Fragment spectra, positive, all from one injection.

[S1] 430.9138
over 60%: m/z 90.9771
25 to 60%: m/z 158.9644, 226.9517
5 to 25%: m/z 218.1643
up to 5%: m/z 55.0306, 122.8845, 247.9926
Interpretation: Likely salt cluster ion: C6H6O12Na7+. RT = 11.9 min

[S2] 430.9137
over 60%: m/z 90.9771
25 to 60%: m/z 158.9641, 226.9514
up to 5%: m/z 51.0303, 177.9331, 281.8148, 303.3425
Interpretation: Likely salt cluster ion: C6H6O12Na7+. RT = 12.1 min

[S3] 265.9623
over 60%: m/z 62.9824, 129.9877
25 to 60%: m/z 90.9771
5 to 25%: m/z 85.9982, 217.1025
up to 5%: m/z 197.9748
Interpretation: Reads as inorganic or metal-containing ion. RT = 12.2 min

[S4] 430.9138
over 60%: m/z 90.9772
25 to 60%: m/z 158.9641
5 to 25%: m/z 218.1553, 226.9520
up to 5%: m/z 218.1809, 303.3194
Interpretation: Likely salt cluster ion: C6H6O12Na7+. RT = 12.0 min

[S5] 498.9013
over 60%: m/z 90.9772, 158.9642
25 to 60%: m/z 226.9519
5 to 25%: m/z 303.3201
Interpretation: Likely salt cluster ion: C7H3O10F6Na6+. RT = 11.9 min

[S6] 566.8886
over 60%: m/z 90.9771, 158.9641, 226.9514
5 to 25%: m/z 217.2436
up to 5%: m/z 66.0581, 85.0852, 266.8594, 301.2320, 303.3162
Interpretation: Reads as inorganic or metal-containing ion. RT = 12.2 min

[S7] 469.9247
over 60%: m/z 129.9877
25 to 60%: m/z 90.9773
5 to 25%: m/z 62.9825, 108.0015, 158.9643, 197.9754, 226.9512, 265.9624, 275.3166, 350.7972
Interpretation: Reads as inorganic or metal-containing ion. RT = 12.1 min

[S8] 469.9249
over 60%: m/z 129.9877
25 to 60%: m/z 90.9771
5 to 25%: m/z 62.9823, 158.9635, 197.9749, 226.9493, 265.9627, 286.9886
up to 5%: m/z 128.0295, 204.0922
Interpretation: Reads as inorganic or metal-containing ion. RT = 12.0 min

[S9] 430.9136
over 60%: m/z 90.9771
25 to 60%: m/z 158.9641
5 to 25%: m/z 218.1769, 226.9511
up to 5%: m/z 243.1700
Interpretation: Likely salt cluster ion: C6H6O12Na7+. RT = 12.2 min

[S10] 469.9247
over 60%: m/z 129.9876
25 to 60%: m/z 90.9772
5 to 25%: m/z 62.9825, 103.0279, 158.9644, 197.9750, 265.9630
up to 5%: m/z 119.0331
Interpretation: Reads as inorganic or metal-containing ion. RT = 12.2 min

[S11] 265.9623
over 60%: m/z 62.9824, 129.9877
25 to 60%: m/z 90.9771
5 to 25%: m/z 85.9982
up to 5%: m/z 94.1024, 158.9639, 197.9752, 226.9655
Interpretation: Reads as inorganic or metal-containing ion. RT = 12.0 min

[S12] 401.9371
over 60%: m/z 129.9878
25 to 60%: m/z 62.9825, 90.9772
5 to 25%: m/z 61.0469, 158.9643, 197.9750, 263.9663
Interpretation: Reads as inorganic or metal-containing ion. RT = 12.1 min

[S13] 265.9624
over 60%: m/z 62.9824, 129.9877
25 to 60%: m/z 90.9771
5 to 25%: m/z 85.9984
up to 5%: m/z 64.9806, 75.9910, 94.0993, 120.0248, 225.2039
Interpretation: Reads as inorganic or metal-containing ion. RT = 11.9 min

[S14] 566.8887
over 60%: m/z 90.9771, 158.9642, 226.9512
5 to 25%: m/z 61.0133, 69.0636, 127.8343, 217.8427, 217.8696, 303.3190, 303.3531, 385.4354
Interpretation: Reads as inorganic or metal-containing ion. RT = 12.1 min

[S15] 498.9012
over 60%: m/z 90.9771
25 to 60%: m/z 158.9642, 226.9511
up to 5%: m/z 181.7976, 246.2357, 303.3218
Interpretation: Likely salt cluster ion: C7H3O10F6Na6+. RT = 12.1 min

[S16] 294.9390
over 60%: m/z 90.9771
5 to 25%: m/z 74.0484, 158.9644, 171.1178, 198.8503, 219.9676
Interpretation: Reads as inorganic or metal-containing ion. RT = 12.0 min

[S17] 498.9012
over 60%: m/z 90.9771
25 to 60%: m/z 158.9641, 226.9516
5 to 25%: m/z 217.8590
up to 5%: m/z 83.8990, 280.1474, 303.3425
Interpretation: Likely salt cluster ion: C7H3O10F6Na6+. RT = 12.2 min

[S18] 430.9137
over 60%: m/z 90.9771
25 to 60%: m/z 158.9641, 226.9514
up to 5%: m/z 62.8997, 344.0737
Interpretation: Likely salt cluster ion: C6H6O12Na7+. RT = 12.1 min

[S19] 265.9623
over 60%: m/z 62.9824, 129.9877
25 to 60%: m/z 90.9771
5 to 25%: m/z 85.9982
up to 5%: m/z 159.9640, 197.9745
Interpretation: Reads as inorganic or metal-containing ion. RT = 12.0 min

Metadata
MS platform: Q Exactive HF
Run details: run type: blank
Study: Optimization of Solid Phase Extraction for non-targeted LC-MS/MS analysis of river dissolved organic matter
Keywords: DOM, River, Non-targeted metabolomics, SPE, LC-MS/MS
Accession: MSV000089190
